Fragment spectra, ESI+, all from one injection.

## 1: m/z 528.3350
83.0858 8 C6H11+
86.0966 9
89.0598 15 C4H9O2+
111.0803 5 C7H11O+
133.0858 9 C6H13O3+
183.1013 5 C10H15O3+
201.1122 100 C10H17O4+
202.1155 41
245.1384 17 C12H21O5+
246.1414 11 C19H18+•
289.1642 14 C14H25O6+
290.1668 6
465.2704 8 C22H41O10+ loss of C2H9NO
528.3384 5 C24H50NO11+ precursor
Likely formula C24H46O11 ([M+NH4]+, ion C24H50NO11+). It comes off at 479 s.

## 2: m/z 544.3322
83.0856 7 C6H11+
89.0597 13 C4H9O2+
99.0439 2
111.0803 4
133.0858 8 C6H13O3+
157.0859 2
175.0964 2
183.1015 7 C10H15O3+
201.1119 100 C10H17O4+
245.1381 17 C12H21O5+
289.1639 13 C14H25O6+
333.1903 5
377.2170 2
509.2953 6 C24H45O11+ loss of H2O + NH3
Tentatively O=C(CCCCCCC(=O)OCCOCCOCCOCCO)OCCOCCOCCOCCO (C24H46O12, [M+NH4]+). Class: Fatty Acyls. It comes off at 479 s.
Ranked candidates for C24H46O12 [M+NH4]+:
0.62 O=C(CCCCCCC(=O)OCCOCCOCCOCCO)OCCOCCOCCOCCO
0.38 something else

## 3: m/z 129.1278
83.0857 16 C6H11+ loss of C2H6O
85.1013 18 C6H13+ loss of C2H4O
87.0805 2
111.1169 100 C8H15+ loss of H2O
129.1274 14 C8H17O+ precursor
Likely formula C8H16O ([M+H]+, ion C8H17O+). It comes off at 481 s.

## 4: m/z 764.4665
83.0858 7 C6H11+
86.0965 3
87.0442 5 C4H7O2+
89.0598 30 C4H9O2+
111.0805 5 C7H11O+
133.0859 18 C6H13O3+
175.0966 3
177.1125 5 C8H17O4+
183.1019 7 C10H15O3+
201.1122 100 C10H17O4+
227.1282 4 C12H19O4+
245.1383 20 C12H21O5+
289.1640 14 C14H25O6+
333.1912 6 C16H29O7+
Likely formula C34H66O17 ([M+NH4]+, ion C34H70NO17+). It comes off at 488 s.
Ranked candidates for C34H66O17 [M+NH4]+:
0.15 O=C(O)CCCCCCC(=O)OCCOCCOCCOCCOCCOCCOCCOCCOCCOCCOCCOCCOCCO (in silico)
0.85 something else

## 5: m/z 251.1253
93.0697 4 C7H9+
95.0855 4 C7H11+
123.0806 13 C8H11O+
133.1013 4 C10H13+
145.1012 4 C11H13+
147.1164 4 C11H15+
173.0959 4 C12H13O+ loss of H7NaO3
173.1326 5
175.1115 7 C12H15O+ loss of H5NaO3
191.1431 4
215.1427 6
233.1161 7 C12H18NaO3+ loss of H2O
233.1530 9
251.1251 100 C12H20NaO4+ precursor
Likely formula C12H20O4 ([M+Na]+, ion C12H20NaO4+). It comes off at 491 s.

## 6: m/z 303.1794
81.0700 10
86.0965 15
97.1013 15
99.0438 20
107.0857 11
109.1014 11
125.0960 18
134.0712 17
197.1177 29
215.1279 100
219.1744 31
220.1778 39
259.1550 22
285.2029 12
Fragments with one fitting formula: 109.1014 C8H13+, 107.0857 C8H11+, 97.1013 C7H13+, 86.0965 C5H12N+, 81.0700 C6H9+. It comes off at 492 s.

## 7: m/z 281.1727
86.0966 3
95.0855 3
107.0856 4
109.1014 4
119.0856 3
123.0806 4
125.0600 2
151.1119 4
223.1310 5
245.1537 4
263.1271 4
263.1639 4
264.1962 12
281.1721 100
Fragments with one fitting formula: 109.1014 C8H13+, 95.0855 C7H11+, 86.0966 C5H12N+. Possible markers: 86.0966 (leucine or isoleucine immonium). It comes off at 493 s.

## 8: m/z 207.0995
89.0598 3
99.0441 100 C5H7O2+
107.0856 3
109.0648 3
119.0856 3
131.0856 8 C10H11+ loss of H5NaO3
147.1169 5
148.0869 3
149.0962 48 C10H13O+ loss of H3NaO2
151.0754 3
165.1138 12
166.0976 3
171.1170 4
189.1274 6
Likely formula C10H16O3 ([M+Na]+, ion C10H16NaO3+). Another ion of the same compound would help confirm this. It comes off at 495 s.

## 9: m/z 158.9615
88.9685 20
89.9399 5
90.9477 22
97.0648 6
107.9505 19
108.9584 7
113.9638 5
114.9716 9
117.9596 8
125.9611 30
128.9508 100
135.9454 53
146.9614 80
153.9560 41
Likely inorganic or metal-containing ion. It comes off at 496 s.

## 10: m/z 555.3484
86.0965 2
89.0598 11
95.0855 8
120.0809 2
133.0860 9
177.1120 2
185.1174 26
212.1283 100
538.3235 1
Fragments with one fitting formula: 95.0855 C7H11+, 89.0598 C4H9O2+. Ranked ion formulas (unconfirmed): C25H51N2O11+ 0.48. It comes off at 496 s.

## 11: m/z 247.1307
81.0701 1
85.0285 1
95.0857 2
105.0336 1
113.0598 62 C6H9O2+
124.0870 2
131.0704 11 C6H11O3+
133.1016 1
161.0648 2
171.1018 1
175.1484 1
189.1123 2
229.1202 2
247.1305 100 C13H20NaO3+ precursor
Likely formula C13H20O3 ([M+Na]+, ion C13H20NaO3+). Another ion of the same compound would help confirm this. It comes off at 498 s.

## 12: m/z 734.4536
87.0441 3
89.0597 25 C4H9O2+
97.1011 5 C7H13+
99.0439 3
125.0960 7 C8H13O+
133.0858 15 C6H13O3+
177.1121 3
197.1169 3
215.1279 100 C11H19O4+
241.1435 3
259.1537 18 C13H23O5+
303.1794 13 C15H27O6+
347.2065 5 C17H31O7+
391.2330 2
Likely formula C33H64O16 ([M+NH4]+, ion C33H68NO16+). It comes off at 504 s.

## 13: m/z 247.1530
85.0285 1
91.0391 1
99.0803 1
113.0597 100 C6H9O2+
114.0550 1
117.0910 6 C6H13O2+
124.0869 2
131.0703 24 C6H11O3+
189.1129 2
229.0849 1
229.1218 1
Likely formula C12H22O5 ([M+H]+, ion C12H23O5+). It comes off at 504 s.

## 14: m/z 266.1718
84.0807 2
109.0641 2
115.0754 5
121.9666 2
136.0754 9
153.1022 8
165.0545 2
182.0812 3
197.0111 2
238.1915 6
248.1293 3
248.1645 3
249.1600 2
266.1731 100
Fragments with one fitting formula: 84.0807 C5H10N+. Possible markers: 84.0807 (lysine or pipecolate immonium). It comes off at 507 s.

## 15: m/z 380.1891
86.0965 7
87.0441 98 C4H7O2+
105.0336 13 C7H5O+
105.0546 32 C4H9O3+
155.0704 100 C8H11O3+
173.0809 67 C8H13O4+
191.0915 41 C8H15O5+
219.1744 6 C15H23O+
220.1774 3
241.1075 7
244.0178 3
259.1175 34 C12H19O6+
277.1276 16 C12H21O7+
316.0020 21
Tentatively CC(O)CC(=O)OC(C)CC(=O)OC(C)CC(=O)OC(C)CC(=O)O (C16H26O9, [M+NH4]+). Class: Carboxylic acids and derivatives. It comes off at 507 s.
Ranked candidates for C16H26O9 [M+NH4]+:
0.70 CC(O)CC(=O)OC(C)CC(=O)OC(C)CC(=O)OC(C)CC(=O)O
0.30 something else
